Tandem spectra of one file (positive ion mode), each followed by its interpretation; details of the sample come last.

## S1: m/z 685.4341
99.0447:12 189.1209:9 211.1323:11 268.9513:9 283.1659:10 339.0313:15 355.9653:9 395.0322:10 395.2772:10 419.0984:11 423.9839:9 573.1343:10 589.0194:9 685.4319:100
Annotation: Ion formula probably C42H63NaO4P+. Another ion of the same compound would help confirm this. RT 433 s.

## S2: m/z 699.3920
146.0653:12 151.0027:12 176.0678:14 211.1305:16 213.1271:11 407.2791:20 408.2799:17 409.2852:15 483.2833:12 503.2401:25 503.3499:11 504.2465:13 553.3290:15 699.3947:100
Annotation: Composition C34H60NaO13+; not identified further. This scan alone may not settle the call. RT 437 s.

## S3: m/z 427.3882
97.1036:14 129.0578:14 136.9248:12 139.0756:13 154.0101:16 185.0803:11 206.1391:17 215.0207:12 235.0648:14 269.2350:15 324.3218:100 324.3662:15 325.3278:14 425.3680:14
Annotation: Composition C25H51N2O3+; not identified further. This scan alone may not settle the call. Much of the strong signal is not assigned to this ion. RT 445 s.

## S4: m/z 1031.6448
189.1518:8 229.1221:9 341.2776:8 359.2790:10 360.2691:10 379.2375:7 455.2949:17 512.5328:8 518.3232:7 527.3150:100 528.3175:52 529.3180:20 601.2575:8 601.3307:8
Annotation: Ion formula probably C52H96NaO18+. This scan alone may not settle the call. Much of the strong signal is not assigned to this ion. RT 447 s.

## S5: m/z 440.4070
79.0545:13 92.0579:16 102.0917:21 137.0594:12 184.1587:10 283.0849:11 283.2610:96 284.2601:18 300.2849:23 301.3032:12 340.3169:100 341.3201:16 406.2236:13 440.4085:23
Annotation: Ion formula probably C27H54NO3+. This scan alone may not settle the call. RT 459 s.

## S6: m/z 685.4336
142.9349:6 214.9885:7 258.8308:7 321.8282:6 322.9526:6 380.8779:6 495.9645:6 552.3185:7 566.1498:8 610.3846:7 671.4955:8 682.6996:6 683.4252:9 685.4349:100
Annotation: Ion formula probably C42H63NaO4P+. Another ion of the same compound would help confirm this. RT 463 s.

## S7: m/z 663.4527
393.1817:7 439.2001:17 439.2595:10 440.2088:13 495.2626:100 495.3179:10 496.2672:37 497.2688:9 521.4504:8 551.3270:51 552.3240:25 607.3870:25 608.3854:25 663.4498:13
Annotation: Tentatively Tris(2,4-di-tert-butylphenyl)phosphate, CC(C)(C)c1ccc(OP(=O)(Oc2ccc(C(C)(C)C)cc2C(C)(C)C)Oc2ccc(C(C)(C)C)cc2C(C)(C)C)c(C(C)(C)C)c1 (C42H63O4P, [M+H]+). Likely class: Organic phosphoric acids and derivatives. Confidence 0.56. RT 467 s.
Structure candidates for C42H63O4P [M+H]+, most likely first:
  Tris(2,4-di-tert-butylphenyl)phosphate, CC(C)(C)c1ccc(OP(=O)(Oc2ccc(C(C)(C)C)cc2C(C)(C)C)Oc2ccc(C(C)(C)C)cc2C(C)(C)C)c(C(C)(C)C)c1, p=0.56
  none of these, p=0.44
Annotated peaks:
  439.2001: C26H32O4P+
  495.2626: C30H40O4P+
  551.3270: C34H48O4P+
  607.3870: C38H56O4P+
  663.4498: C42H64O4P+ (precursor)

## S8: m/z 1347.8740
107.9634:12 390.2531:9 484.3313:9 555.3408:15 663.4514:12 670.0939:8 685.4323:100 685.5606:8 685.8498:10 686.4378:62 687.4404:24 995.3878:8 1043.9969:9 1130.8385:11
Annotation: Composition C84H126NaO8P2+; not identified further. Another ion of the same compound would help confirm this. Much of the strong signal is not assigned to this ion. RT 492 s.

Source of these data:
Source: Pseudomonas aeruginosa
Mass spectrometer: maXis
Preparation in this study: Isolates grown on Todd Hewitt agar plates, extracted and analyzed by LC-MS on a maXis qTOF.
Medium: Todd Hewitt agar
Material: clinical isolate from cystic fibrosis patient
Project: CF Strains Todd Hewitt Agar
Accession: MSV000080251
